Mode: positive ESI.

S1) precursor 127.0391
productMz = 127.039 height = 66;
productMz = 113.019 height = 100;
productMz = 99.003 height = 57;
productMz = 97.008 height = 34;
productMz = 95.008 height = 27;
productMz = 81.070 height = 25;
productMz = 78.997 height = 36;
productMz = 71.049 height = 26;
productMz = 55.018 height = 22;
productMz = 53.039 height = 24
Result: Best ion formula, uncertain: C6H7O3+. Much of the strong signal is not assigned to this ion. Elutes at 4.1 min. Collision energy 35.

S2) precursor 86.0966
productMz = 86.096 height = 100 ion = C5H12N+ (precursor);
productMz = 69.070 height = 4 ion = C5H9+ (loss of NH3);
productMz = 69.034 height = 4;
productMz = 58.065 height = 5 ion = C3H8N+ (loss of C2H4);
productMz = 57.057 height = 5;
productMz = 56.965 height = 9;
productMz = 56.050 height = 6 ion = C3H6N+ (loss of C2H6)
Result: Composition C5H12N+; not identified further. May be an in-source fragment. Confidence 1.00. Elutes at 4.0 min. Collision energy 35.

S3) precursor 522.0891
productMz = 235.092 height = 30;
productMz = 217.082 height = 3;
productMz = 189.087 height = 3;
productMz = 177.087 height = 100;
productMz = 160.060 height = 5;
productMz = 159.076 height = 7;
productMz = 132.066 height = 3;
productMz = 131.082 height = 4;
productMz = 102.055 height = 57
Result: By mass alone: 159.076 C6H11N2O3+, 102.055 C4H8NO2+. Formula candidates: C14H26N3O14P2+ (100% of fragment height). Elutes at 3.8 min. Collision energy 35.

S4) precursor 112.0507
productMz = 112.051 height = 100 ion = C4H6N3O+ (precursor);
productMz = 95.024 height = 59 ion = C4H3N2O+ (loss of NH3);
productMz = 94.040 height = 6 ion = C4H4N3+ (loss of H2O);
productMz = 84.081 height = 6;
productMz = 83.086 height = 4;
productMz = 76.009 height = 4;
productMz = 69.045 height = 10 ion = C3H5N2+ (loss of HNCO);
productMz = 68.050 height = 5;
productMz = 68.013 height = 6 ion = C3H2NO+ (loss of CH4N2);
productMz = 55.054 height = 6
Result: Tentatively Cytosine, N=c1ccnc(O)[nH]1 (C4H5N3O, [M+H]+). Confidence 0.62. Elutes at 3.9 min. Collision energy 35.
Ranked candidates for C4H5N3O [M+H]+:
  Cytosine, N=c1ccnc(O)[nH]1: 0.62
  other: 0.38

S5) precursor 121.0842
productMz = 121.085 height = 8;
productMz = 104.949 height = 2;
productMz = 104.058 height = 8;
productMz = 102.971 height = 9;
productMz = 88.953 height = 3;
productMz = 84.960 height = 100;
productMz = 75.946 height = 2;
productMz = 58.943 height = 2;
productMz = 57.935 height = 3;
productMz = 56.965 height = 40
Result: Best ion formula, uncertain: C8H10N+. What was isolated is the M+1 isotope of that ion. Elutes at 3.4 min. Collision energy 35.

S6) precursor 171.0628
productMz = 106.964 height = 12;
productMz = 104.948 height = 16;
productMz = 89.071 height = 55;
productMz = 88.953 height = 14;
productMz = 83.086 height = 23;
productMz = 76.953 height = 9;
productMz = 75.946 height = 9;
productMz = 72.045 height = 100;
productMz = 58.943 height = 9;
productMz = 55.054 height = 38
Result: By mass alone: 89.071 C3H9N2O+, 55.054 C4H7+. The spectrum may be mixed. Elutes at 3.9 min. Collision energy 35.

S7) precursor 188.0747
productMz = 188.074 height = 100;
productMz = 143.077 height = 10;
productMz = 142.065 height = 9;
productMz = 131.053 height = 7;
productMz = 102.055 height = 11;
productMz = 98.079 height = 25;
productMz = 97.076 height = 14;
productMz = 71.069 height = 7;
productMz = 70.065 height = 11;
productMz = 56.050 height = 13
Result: Composition C7H11N2O4+; not identified further. What was isolated is the M+1 isotope of that ion. Elutes at 4.2 min. Collision energy 35.

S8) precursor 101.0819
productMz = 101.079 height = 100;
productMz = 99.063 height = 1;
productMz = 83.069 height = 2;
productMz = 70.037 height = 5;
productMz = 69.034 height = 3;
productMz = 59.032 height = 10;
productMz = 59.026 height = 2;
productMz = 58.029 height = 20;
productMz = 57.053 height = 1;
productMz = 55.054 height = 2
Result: By mass alone: 58.029 C2H4NO+, 55.054 C4H7+. Elutes at 3.4 min. Collision energy 35.

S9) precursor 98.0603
productMz = 98.060 height = 100 ion = C5H8NO+ (precursor);
productMz = 70.065 height = 51 ion = C4H8N+ (loss of CO);
productMz = 63.981 height = 9;
productMz = 58.934 height = 9;
productMz = 55.079 height = 10;
productMz = 51.963 height = 10
Result: Best ion formula, uncertain: C5H8NO+. May be an in-source fragment. Confidence 0.51. Elutes at 3.5 min. Collision energy 35.

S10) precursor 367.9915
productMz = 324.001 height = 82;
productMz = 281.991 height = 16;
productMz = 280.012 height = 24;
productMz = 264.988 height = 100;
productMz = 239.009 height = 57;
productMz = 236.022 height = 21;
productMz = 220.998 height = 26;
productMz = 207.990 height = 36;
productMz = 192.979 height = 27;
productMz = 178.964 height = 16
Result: Probably not a sample metabolite as such: iron adduct ion, FeC9H14NO11+. Confidence 0.84. Elutes at 3.8 min. Collision energy 35.

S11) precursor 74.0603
productMz = 74.060 height = 100 ion = C3H8NO+ (precursor);
productMz = 70.761 height = 5;
productMz = 57.034 height = 11 ion = C3H5O+ (loss of NH3);
productMz = 56.050 height = 31 ion = C3H6N+ (loss of H2O);
productMz = 55.054 height = 7;
productMz = 54.989 height = 6;
productMz = 53.371 height = 5;
productMz = 53.275 height = 5;
productMz = 51.481 height = 5
Result: Likely formula C3H7NO ([M+H]+, ion C3H8NO+). Confidence 0.86. The spectrum may be mixed. Elutes at 3.6 min. Collision energy 35.
Ranked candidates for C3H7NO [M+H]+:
  Aminoacetone, CC(=O)CN: 0.22
  Propanamide, CCC(N)=O: 0.09
  2-aminoprop-2-en-1-ol, C=C(N)CO: 0.03
  other: 0.66

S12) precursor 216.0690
productMz = 154.050 height = 5 ion = C7H8NO3+ (loss of C2H6S);
productMz = 153.078 height = 14 ion = C8H11NO2+•;
productMz = 152.071 height = 3;
productMz = 138.055 height = 100 ion = C7H8NO2+ (loss of C2H6OS);
productMz = 136.039 height = 4 ion = C7H6NO2+ (loss of C2H8OS);
productMz = 122.060 height = 2;
productMz = 110.060 height = 3;
productMz = 107.073 height = 11 ion = C7H9N+•;
productMz = 93.057 height = 2;
productMz = 84.960 height = 8
Result: Tentatively 3,4-dimethoxy-2-(methylsulfinylmethyl)pyridine, COc1ccnc(CS(C)=O)c1OC (C9H13NO3S, [M+H]+). Confidence 0.60. Elutes at 3.3 min. Collision energy 35.
Ranked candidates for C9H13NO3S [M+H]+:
  3,4-dimethoxy-2-(methylsulfinylmethyl)pyridine, COc1ccnc(CS(C)=O)c1OC: 0.60
  other: 0.40

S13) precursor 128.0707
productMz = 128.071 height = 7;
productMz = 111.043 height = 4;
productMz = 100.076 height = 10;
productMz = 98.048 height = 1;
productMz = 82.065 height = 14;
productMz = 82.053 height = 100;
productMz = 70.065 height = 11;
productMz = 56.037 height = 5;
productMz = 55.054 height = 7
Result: Likely formula C6H9NO2 ([M+H]+, ion C6H10NO2+). Much of the strong signal is not assigned to this ion. The spectrum may be mixed. Elutes at 3.7 min. Collision energy 35.

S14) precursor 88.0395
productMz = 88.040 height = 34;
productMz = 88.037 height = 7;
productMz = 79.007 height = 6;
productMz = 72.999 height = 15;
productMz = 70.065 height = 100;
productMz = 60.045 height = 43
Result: Best ion formula, uncertain: C3H6NO2+. May be an in-source fragment. The spectrum may be mixed. Elutes at 4.0 min. Collision energy 35.

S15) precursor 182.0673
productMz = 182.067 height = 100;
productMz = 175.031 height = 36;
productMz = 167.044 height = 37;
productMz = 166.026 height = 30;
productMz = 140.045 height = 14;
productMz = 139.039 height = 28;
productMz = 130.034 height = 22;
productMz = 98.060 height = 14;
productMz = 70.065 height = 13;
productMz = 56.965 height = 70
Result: Best ion formula, uncertain: C6H8N5O2+. This spectrum alone may not be enough to confirm it. Elutes at 3.2 min. Collision energy 35.

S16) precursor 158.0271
productMz = 158.027 height = 100 ion = C6H8NO2S+ (precursor);
productMz = 140.071 height = 6;
productMz = 115.054 height = 5;
productMz = 113.030 height = 80;
productMz = 112.076 height = 6;
productMz = 112.022 height = 28 ion = C5H6NS+ (loss of CH2O2);
productMz = 98.060 height = 35 ion = C5H8NO+ (loss of COS);
productMz = 95.049 height = 10 ion = C6H7O+ (loss of HNOS);
productMz = 70.995 height = 7 ion = C3H3S+ (loss of C3H5NO2);
productMz = 70.065 height = 30 ion = C4H8N+ (loss of C2O2S)
Result: Best ion formula, uncertain: C6H8NO2S+. This spectrum alone may not be enough to confirm it. Confidence 0.65. Elutes at 3.5 min. Collision energy 35.
Ranked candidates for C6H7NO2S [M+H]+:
  Cc1ncsc1CC(=O)O: 0.23
  2-(1-methylidene-1,3-thiazol-5-yl)acetic acid, C=S1C=NC=C1CC(=O)O: 0.04
  other: 0.73

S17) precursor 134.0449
productMz = 134.045 height = 2 ion = C4H8NO4+ (precursor);
productMz = 106.065 height = 2;
productMz = 95.118 height = 2;
productMz = 88.039 height = 100 ion = C3H6NO2+ (loss of CH2O2);
productMz = 87.994 height = 3;
productMz = 86.060 height = 14;
productMz = 84.944 height = 2;
productMz = 75.026 height = 29;
productMz = 60.045 height = 59 ion = C2H6NO+ (loss of C2H2O3);
productMz = 58.995 height = 2
Result: Likely Iminodiacetic acid, O=C(O)CNCC(=O)O (C4H7NO4, [M+H]+). Likely class: Carboxylic acids and derivatives. Confidence 0.77. Elutes at 3.8 min. Collision energy 35.
Ranked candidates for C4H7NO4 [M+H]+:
  Iminodiacetic acid, O=C(O)CNCC(=O)O: 0.77
  other: 0.23

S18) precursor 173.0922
productMz = 173.092 height = 100 ion = C7H13N2O3+ (precursor);
productMz = 155.126 height = 95;
productMz = 143.081 height = 59 ion = C6H11N2O2+ (loss of CH2O);
productMz = 138.099 height = 52;
productMz = 129.066 height = 70 ion = C5H9N2O2+ (loss of C2H4O);
productMz = 127.087 height = 44 ion = C6H11N2O+ (loss of CH2O2);
productMz = 96.089 height = 38;
productMz = 95.086 height = 35;
productMz = 84.081 height = 49 ion = C5H10N+ (loss of C2H3NO3);
productMz = 55.018 height = 34 ion = C3H3O+
Result: Composition C7H13N2O3+; not identified further. Confidence 0.95. Elutes at 4.2 min. Collision energy 35.

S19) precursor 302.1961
productMz = 302.197 height = 29 ion = C15H28NO5+ (precursor);
productMz = 258.031 height = 13;
productMz = 217.028 height = 6;
productMz = 123.117 height = 24 ion = C9H15+;
productMz = 112.100 height = 28;
productMz = 102.092 height = 100 ion = C5H12NO+;
productMz = 85.029 height = 6 ion = C4H5O2+;
productMz = 84.081 height = 7 ion = C5H10N+;
productMz = 81.070 height = 15 ion = C6H9+;
productMz = 70.066 height = 7 ion = C4H8N+
Result: Best ion formula, uncertain: C15H28NO5+. Confidence 0.66. The spectrum may be mixed. Elutes at 3.8 min. Collision energy 35.
Ranked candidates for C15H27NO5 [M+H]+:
  CC1(C)CC(OC(=O)CCC(=O)O)CC(C)(C)N1CCO: 0.15
  CC1(C)CC(O)CC(C)(C)N1CCOC(=O)CCC(=O)O: 0.04
  other: 0.81

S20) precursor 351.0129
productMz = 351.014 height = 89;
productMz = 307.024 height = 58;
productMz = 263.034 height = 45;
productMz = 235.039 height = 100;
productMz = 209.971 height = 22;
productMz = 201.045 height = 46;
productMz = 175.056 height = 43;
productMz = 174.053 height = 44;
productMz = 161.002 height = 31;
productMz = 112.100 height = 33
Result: Losses from the precursor: CO2 to 307.024. Elutes at 3.3 min. Collision energy 35.

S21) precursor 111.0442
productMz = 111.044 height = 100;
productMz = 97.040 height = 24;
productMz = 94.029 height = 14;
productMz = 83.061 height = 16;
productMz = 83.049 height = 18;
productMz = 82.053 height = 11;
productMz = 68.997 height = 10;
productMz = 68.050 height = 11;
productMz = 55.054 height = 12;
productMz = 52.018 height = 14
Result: Composition C6H7O2+; not identified further. Another ion of the same compound would help confirm this. Elutes at 3.8 min. Collision energy 35.

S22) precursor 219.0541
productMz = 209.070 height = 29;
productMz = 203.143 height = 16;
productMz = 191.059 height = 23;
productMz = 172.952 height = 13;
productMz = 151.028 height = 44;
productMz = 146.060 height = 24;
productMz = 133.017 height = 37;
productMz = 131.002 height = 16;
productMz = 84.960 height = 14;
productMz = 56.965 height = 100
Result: Losses from the precursor: CO to 191.059. Elutes at 3.7 min. Collision energy 35.

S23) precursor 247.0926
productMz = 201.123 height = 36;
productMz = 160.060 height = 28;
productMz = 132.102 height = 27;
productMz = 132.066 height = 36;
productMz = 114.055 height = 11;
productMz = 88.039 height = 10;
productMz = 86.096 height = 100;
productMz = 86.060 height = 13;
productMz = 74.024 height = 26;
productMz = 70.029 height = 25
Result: By mass alone: 160.060 C6H10NO4+, 132.102 C6H14NO2+, 132.066 C5H10NO3+, 114.055 C5H8NO2+, 88.039 C3H6NO2+, 86.096 C5H12N+, 86.060 C4H8NO+, 74.024 C2H4NO2+, 70.029 C3H4NO+. Commonly read as 86.096 (leucine or isoleucine immonium), though other structures fit. The spectrum may be mixed. Elutes at 3.9 min. Collision energy 35.

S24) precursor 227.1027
productMz = 227.103 height = 13 ion = C10H15N2O4+ (precursor);
productMz = 181.097 height = 7 ion = C9H13N2O2+ (loss of CH2O2);
productMz = 138.066 height = 5;
productMz = 116.071 height = 95 ion = C5H10NO2+;
productMz = 84.044 height = 100 ion = C4H6NO+;
productMz = 70.065 height = 74 ion = C4H8N+;
productMz = 68.084 height = 3;
productMz = 67.054 height = 3;
productMz = 56.050 height = 5 ion = C3H6N+;
productMz = 55.054 height = 3
Result: Tentatively PyroGlu-Pro, O=C1CCC(C(=O)N2CCCC2C(=O)O)N1 or a related isomer (C10H14N2O4, [M+H]+). Confidence 0.58. Elutes at 3.6 min. Collision energy 35.
Ranked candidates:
  PyroGlu-Pro, O=C1CCC(C(=O)N2CCCC2C(=O)O)N1 as [M+H]+: 0.58
  Glu-Pro, NC(CCC(=O)O)C(=O)N1CCCC1C(=O)O as [M+H-H2O]+: 0.06
  other: 0.36

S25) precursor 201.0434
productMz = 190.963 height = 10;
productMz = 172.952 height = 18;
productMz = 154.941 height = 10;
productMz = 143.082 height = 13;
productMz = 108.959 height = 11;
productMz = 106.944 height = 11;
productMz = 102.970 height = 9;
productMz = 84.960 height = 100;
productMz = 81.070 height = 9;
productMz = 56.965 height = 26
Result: Likely inorganic or metal-containing ion. Confidence 0.65. Elutes at 4.0 min. Collision energy 35.

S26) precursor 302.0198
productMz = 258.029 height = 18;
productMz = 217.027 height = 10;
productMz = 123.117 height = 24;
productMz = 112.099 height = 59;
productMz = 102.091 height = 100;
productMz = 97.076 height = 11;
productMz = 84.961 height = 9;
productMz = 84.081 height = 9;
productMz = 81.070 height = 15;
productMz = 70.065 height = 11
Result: Losses from the precursor: CO2 to 258.029. By mass alone: 97.076 C5H9N2+, 84.081 C5H10N+, 81.070 C6H9+, 70.065 C4H8N+. Elutes at 3.7 min. Collision energy 35.

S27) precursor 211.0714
productMz = 211.072 height = 35 ion = C9H11N2O4+ (precursor);
productMz = 165.066 height = 100 ion = C8H9N2O2+ (loss of CH2O2);
productMz = 150.042 height = 6;
productMz = 138.055 height = 6 ion = C7H8NO2+ (loss of C2H3NO2);
productMz = 109.052 height = 8;
productMz = 108.045 height = 7 ion = C6H6NO+;
productMz = 98.060 height = 5 ion = C5H8NO+;
productMz = 84.960 height = 5;
productMz = 70.065 height = 11 ion = C4H8N+;
productMz = 56.965 height = 5
Result: Tentatively 2-[(1-methyl-6-oxopyridine-3-carbonyl)amino]acetic acid, Cn1cc(C(=O)NCC(=O)O)ccc1=O (C9H10N2O4, [M+H]+). Confidence 0.59. Elutes at 3.6 min. Collision energy 35.
Ranked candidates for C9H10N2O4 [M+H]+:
  2-[(1-methyl-6-oxopyridine-3-carbonyl)amino]acetic acid, Cn1cc(C(=O)NCC(=O)O)ccc1=O: 0.59
  other: 0.41

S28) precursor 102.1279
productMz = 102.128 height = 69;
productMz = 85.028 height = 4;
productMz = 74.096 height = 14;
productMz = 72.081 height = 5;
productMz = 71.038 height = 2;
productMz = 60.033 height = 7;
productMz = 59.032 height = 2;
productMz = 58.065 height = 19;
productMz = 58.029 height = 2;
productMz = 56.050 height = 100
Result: Likely formula C6H15N ([M+H]+, ion C6H16N+). The spectrum may be mixed. Elutes at 3.4 min. Collision energy 35.

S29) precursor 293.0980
productMz = 161.064 height = 100;
productMz = 160.060 height = 76 ion = C6H10NO4+ (piece *CCN(CC(=O)O)CC(=O)O);
productMz = 133.069 height = 74;
productMz = 132.066 height = 84 ion = C5H10NO3+;
productMz = 115.058 height = 13;
productMz = 114.055 height = 15 ion = C5H8NO2+;
productMz = 88.039 height = 14 ion = C3H6NO2+;
productMz = 87.064 height = 15;
productMz = 86.060 height = 25 ion = C4H8NO+;
productMz = 74.060 height = 17 ion = C3H8NO+
Result: Likely EDTA, O=C(O)CN(CCN(CC(=O)O)CC(=O)O)CC(=O)O (C10H16N2O8, [M+H]+). Likely class: Carboxylic acids and derivatives. Confidence 0.90. Elutes at 3.3 min. Collision energy 35.
Ranked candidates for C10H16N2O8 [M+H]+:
  EDTA, O=C(O)CN(CCN(CC(=O)O)CC(=O)O)CC(=O)O: 0.90
  other: 0.10

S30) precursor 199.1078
productMz = 100.076 height = 100 ion = C5H10NO+ (loss of C4H5NO2);
productMz = 74.096 height = 3;
productMz = 58.029 height = 2
Result: Likely formula C9H14N2O3 ([M+H]+, ion C9H15N2O3+). Confidence 0.72. The spectrum may be mixed. Elutes at 3.5 min. Collision energy 35.
Ranked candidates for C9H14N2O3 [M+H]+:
  1-(morpholin-4-ylmethyl)pyrrolidine-2,5-dione, O=C1CCC(=O)N1CN1CCOCC1: 0.12
  other: 0.88

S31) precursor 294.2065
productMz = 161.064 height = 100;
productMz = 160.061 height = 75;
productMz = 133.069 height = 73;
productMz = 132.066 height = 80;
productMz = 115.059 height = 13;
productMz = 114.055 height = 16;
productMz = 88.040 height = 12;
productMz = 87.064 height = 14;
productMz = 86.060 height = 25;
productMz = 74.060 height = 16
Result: Best ion formula, uncertain: C17H28NO3+. Much of the strong signal is not assigned to this ion. The spectrum may be mixed. Elutes at 3.7 min. Collision energy 35.

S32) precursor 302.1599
productMz = 302.160 height = 36 ion = C14H24NO6+ (precursor);
productMz = 258.029 height = 13;
productMz = 197.080 height = 15 ion = C10H13O4+;
productMz = 128.071 height = 94 ion = C6H10NO2+;
productMz = 113.060 height = 39 ion = C6H9O2+;
productMz = 112.099 height = 43;
productMz = 85.028 height = 100 ion = C4H5O2+;
productMz = 84.081 height = 16 ion = C5H10N+;
productMz = 71.049 height = 33 ion = C4H7O+;
productMz = 70.065 height = 23 ion = C4H8N+
Result: Likely formula C14H23NO6 ([M+H]+, ion C14H24NO6+). Likely class: Fatty Acyls. A better scan would help confirm this. Confidence 0.91. The spectrum may be mixed. Elutes at 3.5 min. Collision energy 35.

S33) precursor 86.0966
productMz = 86.097 height = 100 ion = C5H12N+ (precursor);
productMz = 77.026 height = 4;
productMz = 69.070 height = 17 ion = C5H9+ (loss of NH3);
productMz = 69.034 height = 5;
productMz = 58.065 height = 7 ion = C3H8N+ (loss of C2H4);
productMz = 57.057 height = 12;
productMz = 56.965 height = 20;
productMz = 56.050 height = 8 ion = C3H6N+ (loss of C2H6)
Result: Composition C5H12N+; not identified further. Confidence 1.00. Elutes at 3.3 min. Collision energy 35.

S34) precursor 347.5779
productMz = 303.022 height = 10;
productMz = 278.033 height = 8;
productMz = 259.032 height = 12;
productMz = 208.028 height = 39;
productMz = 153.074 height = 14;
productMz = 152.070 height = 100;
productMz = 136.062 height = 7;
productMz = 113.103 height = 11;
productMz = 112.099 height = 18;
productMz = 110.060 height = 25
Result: By mass alone: 136.062 C5H6N5+, 110.060 C6H8NO+. The spectrum may be mixed. Elutes at 3.3 min. Collision energy 35.

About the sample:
MS platform: Thermo Orbitrap ID-X tribrid
Run type: pooled QC
This injection: chromatography: Reversed phase; Thermo Accucore C18 (100 2.1mm, 2.6um); material: Blood (plasma)
Project: Metabolomics of COVID patients
